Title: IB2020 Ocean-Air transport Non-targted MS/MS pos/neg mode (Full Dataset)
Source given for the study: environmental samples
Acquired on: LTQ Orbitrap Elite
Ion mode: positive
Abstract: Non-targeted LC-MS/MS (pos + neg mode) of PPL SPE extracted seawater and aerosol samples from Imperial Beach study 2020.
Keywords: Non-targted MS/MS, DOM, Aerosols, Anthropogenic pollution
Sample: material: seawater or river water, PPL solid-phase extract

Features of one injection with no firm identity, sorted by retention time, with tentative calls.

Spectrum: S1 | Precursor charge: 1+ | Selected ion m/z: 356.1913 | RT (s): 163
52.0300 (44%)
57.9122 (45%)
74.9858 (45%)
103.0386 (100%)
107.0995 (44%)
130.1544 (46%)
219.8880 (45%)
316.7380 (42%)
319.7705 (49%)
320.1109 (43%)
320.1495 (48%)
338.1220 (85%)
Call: Ion formula probably C14H30NO9+. This scan alone may not settle the call.

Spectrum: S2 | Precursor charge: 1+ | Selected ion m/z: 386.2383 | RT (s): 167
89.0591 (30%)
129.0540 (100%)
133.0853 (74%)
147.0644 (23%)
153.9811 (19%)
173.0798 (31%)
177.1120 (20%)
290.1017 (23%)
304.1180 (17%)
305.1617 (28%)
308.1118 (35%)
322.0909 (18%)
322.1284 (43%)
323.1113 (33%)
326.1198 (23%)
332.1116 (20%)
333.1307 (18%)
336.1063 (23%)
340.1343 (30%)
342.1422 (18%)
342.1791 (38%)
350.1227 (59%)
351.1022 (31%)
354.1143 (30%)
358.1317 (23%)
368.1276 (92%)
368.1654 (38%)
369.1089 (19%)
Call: Ion formula probably C16H36NO9+. This scan alone may not settle the call.

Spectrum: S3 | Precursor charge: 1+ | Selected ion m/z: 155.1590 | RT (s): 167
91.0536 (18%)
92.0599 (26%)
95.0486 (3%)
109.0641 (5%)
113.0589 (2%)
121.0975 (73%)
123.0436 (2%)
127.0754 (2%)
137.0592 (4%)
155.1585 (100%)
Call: No annotation.

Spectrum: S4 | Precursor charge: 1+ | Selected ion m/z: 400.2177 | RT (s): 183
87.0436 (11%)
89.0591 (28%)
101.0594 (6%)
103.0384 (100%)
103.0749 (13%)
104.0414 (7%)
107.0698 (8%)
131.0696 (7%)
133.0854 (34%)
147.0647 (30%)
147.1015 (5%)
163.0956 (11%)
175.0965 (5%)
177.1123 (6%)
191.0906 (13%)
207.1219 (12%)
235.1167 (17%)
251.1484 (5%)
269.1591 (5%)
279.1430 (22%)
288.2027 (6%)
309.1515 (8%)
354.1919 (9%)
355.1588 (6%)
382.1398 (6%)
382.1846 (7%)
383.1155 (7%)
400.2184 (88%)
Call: Candidate ion formulas, none certain: C16H34NO10+ 0.75. Under C16H34NO10+: peaks explained: 355.1588 C14H27O10+, 279.1430 C12H23O7+, 269.1591 C11H25O7+, 251.1484 C11H23O6+, 235.1167 C10H19O6+, 207.1219 C9H19O5+, 191.0906 C8H15O5+, 177.1123 C8H17O4+, 175.0965 C8H15O4+, 163.0956 C7H15O4+, 147.1015 C7H15O3+, 147.0647 C6H11O4+, 133.0854 C6H13O3+, 131.0696 C6H11O3+, 107.0698 C4H11O3+, 103.0749 C5H11O2+, 103.0384 C4H7O3+, 101.0594 C5H9O2+, 89.0591 C4H9O2+, 87.0436 C4H7O2+.

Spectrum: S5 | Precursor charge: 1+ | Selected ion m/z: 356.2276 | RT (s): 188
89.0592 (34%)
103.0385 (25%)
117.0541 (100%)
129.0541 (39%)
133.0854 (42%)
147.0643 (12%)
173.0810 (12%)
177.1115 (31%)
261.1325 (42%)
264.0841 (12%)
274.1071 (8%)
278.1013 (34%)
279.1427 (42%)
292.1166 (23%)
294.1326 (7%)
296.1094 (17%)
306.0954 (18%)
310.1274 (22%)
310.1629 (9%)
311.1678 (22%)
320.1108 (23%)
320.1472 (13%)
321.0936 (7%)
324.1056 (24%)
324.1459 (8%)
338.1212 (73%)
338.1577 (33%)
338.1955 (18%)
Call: C15H34NO8+; most likely C15H30O8 as [M+NH4]+. No structure assigned.
Possible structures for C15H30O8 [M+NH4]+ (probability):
- 0.10 CCOCCOCCOCCOCCOCCOCC(=O)OC
- 0.03 CCOC(=O)CCOCCOCCOCCOCCOCCO
- 0.87 something else
Peak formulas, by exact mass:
- 311.1678 C13H27O8+ loss of C2H7N
- 279.1427 C12H23O7+ loss of C3H11NO
- 261.1325 C12H21O6+ loss of C3H13NO2
- 177.1115 C8H17O4+
- 147.0643 C6H11O4+
- 133.0854 C6H13O3+
- 129.0541 C6H9O3+
- 117.0541 C5H9O3+
- 103.0385 C4H7O3+
- 89.0592 C4H9O2+

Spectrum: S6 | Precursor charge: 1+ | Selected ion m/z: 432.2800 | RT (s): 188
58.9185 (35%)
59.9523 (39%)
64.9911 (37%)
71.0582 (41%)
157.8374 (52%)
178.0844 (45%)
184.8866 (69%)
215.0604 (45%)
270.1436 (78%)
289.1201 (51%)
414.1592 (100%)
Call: Ion formula C18H42NO10+; adduct and structure open. This scan alone may not settle the call.

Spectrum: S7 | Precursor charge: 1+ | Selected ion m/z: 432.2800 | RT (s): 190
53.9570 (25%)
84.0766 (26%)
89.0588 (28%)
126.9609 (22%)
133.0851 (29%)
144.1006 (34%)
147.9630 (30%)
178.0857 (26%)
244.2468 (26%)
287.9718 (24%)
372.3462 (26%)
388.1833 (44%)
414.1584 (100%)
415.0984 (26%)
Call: Ion formula probably C18H42NO10+.

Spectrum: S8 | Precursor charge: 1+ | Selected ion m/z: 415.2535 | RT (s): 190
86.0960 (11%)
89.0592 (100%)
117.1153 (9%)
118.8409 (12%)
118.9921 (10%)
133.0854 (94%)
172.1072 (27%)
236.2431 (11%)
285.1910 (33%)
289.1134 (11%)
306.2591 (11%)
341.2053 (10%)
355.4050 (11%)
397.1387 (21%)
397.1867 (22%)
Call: By mass alone: 172.1072 C7H14N3O2+, 133.0854 C6H13O3+, 89.0592 C4H9O2+, 86.0960 C5H12N+. Often a marker: 133.0854 (polyethylene glycol unit), 89.0592 (polyethylene glycol unit); isomers are possible.

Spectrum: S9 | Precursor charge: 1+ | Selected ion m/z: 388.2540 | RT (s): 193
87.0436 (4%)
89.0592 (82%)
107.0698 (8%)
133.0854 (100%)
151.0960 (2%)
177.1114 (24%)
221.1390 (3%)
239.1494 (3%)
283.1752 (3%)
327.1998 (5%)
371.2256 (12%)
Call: Likely Octaethylene glycol, OCCOCCOCCOCCOCCOCCOCCOCCO (C16H34O9, [M+NH4]+).
Possible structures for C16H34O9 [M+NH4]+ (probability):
- 0.90 Octaethylene glycol, OCCOCCOCCOCCOCCOCCOCCOCCO
- 0.10 something else
Peak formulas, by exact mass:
- 371.2256 C16H35O9+ loss of NH3
- 327.1998 C14H31O8+ from *OCCOCCOCCOCCOCCOCCOCCO
- 177.1114 C8H17O4+ from *CCOCCOCCOCCO
- 133.0854 C6H13O3+ from *CCOCCOCCO
- 107.0698 C4H11O3+ from *OCCOCCO
- 89.0592 C4H9O2+ from *CCOCCO

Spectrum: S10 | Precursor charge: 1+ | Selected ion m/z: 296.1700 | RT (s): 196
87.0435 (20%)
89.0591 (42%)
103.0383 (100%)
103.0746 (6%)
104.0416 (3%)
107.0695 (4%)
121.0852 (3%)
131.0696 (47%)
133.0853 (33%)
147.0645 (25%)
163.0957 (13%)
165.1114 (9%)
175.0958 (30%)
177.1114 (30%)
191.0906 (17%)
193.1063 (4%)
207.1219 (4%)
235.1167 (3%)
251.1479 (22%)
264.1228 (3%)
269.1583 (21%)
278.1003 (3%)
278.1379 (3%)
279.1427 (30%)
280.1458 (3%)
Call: [M+NH4]+ of C12H22O7; best candidate, uncertain: 1,4,7,10,13,16-hexaoxacyclooctadecan-2-one, O=C1COCCOCCOCCOCCOCCO1.
Possible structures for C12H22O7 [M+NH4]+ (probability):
- 0.66 1,4,7,10,13,16-hexaoxacyclooctadecan-2-one, O=C1COCCOCCOCCOCCOCCO1
- 0.34 something else
Peak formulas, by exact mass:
- 279.1427 C12H23O7+ loss of NH3
- 269.1583 C11H25O7+ loss of HCN
- 251.1479 C11H23O6+ loss of CH3NO
- 207.1219 C9H19O5+ loss of C3H7NO2
- 191.0906 C8H15O5+
- 177.1114 C8H17O4+
- 175.0958 C8H15O4+
- 165.1114 C7H17O4+
- 163.0957 C7H15O4+
- 147.0645 C6H11O4+
- 133.0853 C6H13O3+
- 131.0696 C6H11O3+
- 107.0695 C4H11O3+
- 103.0746 C5H11O2+
- 103.0383 C4H7O3+
- 89.0591 C4H9O2+
- 87.0435 C4H7O2+

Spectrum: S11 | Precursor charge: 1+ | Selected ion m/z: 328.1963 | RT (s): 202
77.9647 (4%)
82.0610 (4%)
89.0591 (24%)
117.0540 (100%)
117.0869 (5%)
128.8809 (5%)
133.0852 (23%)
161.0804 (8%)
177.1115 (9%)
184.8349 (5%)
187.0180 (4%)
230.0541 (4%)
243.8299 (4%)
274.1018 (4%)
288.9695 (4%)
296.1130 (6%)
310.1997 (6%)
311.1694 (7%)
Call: Likely COC(=O)COCCOCCOCCOCCOCCO (C13H26O8, [M+NH4]+).
Possible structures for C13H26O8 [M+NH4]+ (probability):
- 0.70 COC(=O)COCCOCCOCCOCCOCCO
- 0.30 something else
Peak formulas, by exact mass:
- 311.1694 C13H27O8+ loss of NH3
- 177.1115 C8H17O4+ from *CCOCCOCCOCCO
- 161.0804 C7H13O4+
- 133.0852 C6H13O3+ from *CCOCCOCCO
- 117.0540 C5H9O3+
- 89.0591 C4H9O2+ from *CCOCCO

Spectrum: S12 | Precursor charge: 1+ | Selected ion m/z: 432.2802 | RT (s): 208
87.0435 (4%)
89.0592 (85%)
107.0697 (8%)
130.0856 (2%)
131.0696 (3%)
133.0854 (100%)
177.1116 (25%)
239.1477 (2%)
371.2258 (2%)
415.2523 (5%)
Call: Likely Nonaethylene glycol, OCCOCCOCCOCCOCCOCCOCCOCCOCCO (C18H38O10, [M+NH4]+).
Possible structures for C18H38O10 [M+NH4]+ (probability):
- 0.88 Nonaethylene glycol, OCCOCCOCCOCCOCCOCCOCCOCCOCCO
- 0.12 something else
Peak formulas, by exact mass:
- 415.2523 C18H39O10+ loss of NH3
- 177.1116 C8H17O4+ from *CCOCCOCCOCCO
- 133.0854 C6H13O3+ from *CCOCCOCCO
- 107.0697 C4H11O3+ from *OCCOCCO
- 89.0592 C4H9O2+ from *CCOCCO
- 87.0435 C4H7O2+

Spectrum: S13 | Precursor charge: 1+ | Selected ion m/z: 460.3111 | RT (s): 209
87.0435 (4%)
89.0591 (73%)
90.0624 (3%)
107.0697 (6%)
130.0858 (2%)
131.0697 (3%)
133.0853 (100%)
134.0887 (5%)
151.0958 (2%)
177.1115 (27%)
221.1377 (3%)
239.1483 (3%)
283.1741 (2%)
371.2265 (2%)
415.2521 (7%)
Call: [M+NH4]+ of C20H42O10; best candidate, uncertain: PEG-10EO, CCOCCOCCOCCOCCOCCOCCOCCOCCOCCO.
Possible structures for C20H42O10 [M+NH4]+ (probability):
- 0.55 PEG-10EO, CCOCCOCCOCCOCCOCCOCCOCCOCCOCCO
- 0.45 something else
Peak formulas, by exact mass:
- 415.2521 C18H39O10+ loss of C2H7N
- 177.1115 C8H17O4+
- 133.0853 C6H13O3+
- 107.0697 C4H11O3+
- 89.0591 C4H9O2+
- 87.0435 C4H7O2+

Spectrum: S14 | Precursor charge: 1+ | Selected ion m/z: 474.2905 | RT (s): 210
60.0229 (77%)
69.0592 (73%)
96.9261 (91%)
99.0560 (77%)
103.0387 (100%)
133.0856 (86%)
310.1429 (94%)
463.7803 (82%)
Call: Ion formula C20H44NO11+; adduct and structure open. This scan alone may not settle the call.

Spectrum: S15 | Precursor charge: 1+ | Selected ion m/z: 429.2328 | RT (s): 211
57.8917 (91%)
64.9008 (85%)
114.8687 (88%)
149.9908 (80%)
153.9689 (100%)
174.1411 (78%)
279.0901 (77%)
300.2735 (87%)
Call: Ion formula probably C18H37O11+. This scan alone may not settle the call.

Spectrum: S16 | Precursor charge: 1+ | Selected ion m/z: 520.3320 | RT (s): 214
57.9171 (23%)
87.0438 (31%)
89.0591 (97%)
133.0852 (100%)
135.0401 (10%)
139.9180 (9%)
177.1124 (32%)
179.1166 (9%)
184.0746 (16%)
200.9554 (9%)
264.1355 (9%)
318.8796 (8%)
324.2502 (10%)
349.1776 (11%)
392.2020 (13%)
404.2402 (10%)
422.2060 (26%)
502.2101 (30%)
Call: Likely undecaethylene glycol, OCCOCCOCCOCCOCCOCCOCCOCCOCCOCCOCCO (C22H46O12, [M+NH4]+).
Possible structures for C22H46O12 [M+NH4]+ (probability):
- 0.83 undecaethylene glycol, OCCOCCOCCOCCOCCOCCOCCOCCOCCOCCOCCO
- 0.17 something else
Peak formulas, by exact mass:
- 184.0746 C12H10NO+
- 133.0852 C6H13O3+ from *CCOCCOCCO
- 89.0591 C4H9O2+ from *CCOCCO
- 87.0438 C4H7O2+

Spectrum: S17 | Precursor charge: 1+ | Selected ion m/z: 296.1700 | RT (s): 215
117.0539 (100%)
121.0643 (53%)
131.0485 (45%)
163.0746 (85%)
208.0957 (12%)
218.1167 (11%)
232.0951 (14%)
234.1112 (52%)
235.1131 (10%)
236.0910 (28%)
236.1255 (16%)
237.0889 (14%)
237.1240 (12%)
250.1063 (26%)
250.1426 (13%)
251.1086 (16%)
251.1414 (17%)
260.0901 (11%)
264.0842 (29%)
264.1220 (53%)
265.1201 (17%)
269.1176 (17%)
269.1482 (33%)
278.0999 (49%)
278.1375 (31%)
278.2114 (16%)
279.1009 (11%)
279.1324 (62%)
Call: By mass alone: 117.0539 C5H9O3+.

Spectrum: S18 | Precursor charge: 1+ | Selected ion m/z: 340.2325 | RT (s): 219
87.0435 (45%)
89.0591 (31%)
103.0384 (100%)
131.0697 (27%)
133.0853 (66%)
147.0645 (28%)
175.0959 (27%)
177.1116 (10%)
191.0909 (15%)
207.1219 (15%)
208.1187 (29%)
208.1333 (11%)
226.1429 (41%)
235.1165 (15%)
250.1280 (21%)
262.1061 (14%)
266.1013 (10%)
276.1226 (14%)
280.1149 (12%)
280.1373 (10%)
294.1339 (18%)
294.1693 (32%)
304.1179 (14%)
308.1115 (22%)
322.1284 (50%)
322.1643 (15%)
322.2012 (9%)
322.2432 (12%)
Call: Ion formula probably C15H34NO7+.
Peak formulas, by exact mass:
- 226.1429 C12H20NO3+
- 207.1219 C9H19O5+
- 177.1116 C8H17O4+
- 175.0959 C8H15O4+
- 147.0645 C6H11O4+
- 133.0853 C6H13O3+
- 131.0697 C6H11O3+
- 103.0384 C4H7O3+
- 89.0591 C4H9O2+
- 87.0435 C4H7O2+

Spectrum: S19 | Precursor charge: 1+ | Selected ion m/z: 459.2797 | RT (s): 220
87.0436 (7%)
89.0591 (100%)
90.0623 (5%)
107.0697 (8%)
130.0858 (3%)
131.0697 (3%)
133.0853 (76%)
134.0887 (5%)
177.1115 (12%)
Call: Likely decaethylene glycol, OCCOCCOCCOCCOCCOCCOCCOCCOCCOCCO (C20H42O11, [M+H]+).
Possible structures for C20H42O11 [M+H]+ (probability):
- 0.72 decaethylene glycol, OCCOCCOCCOCCOCCOCCOCCOCCOCCOCCO
- 0.28 something else
Peak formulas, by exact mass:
- 177.1115 C8H17O4+ from *CCOCCOCCOCCO
- 133.0853 C6H13O3+ from *CCOCCOCCO
- 107.0697 C4H11O3+ from *OCCOCCO
- 89.0591 C4H9O2+ from *CCOCCO
- 87.0436 C4H7O2+
